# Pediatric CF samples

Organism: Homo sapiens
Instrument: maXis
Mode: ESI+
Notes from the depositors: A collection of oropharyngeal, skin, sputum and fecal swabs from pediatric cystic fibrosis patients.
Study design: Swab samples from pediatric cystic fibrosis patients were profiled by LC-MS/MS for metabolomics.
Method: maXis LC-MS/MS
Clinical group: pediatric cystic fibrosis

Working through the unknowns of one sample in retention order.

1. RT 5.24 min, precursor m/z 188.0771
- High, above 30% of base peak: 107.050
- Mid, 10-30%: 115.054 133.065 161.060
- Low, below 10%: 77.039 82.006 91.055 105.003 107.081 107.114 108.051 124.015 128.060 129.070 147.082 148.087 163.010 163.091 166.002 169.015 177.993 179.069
Unassigned.

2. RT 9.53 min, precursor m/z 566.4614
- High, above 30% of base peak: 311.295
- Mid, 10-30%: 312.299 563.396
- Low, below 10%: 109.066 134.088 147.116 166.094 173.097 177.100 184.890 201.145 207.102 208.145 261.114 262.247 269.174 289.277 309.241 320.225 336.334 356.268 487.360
Small ions: 147.116 C11H15+.

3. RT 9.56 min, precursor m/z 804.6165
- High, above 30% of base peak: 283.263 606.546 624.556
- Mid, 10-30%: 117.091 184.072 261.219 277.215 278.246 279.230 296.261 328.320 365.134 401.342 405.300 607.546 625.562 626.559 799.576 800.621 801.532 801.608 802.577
Neutral losses: C6H12O6 to 624.556. Small ions: 117.091 C6H13O2+.

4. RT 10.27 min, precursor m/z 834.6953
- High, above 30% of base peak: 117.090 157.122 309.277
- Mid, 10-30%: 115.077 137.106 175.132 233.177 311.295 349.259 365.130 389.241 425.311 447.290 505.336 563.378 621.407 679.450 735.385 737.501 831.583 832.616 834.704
Small ions: 157.122 C9H17O2+, 137.106 C8H13N2+.
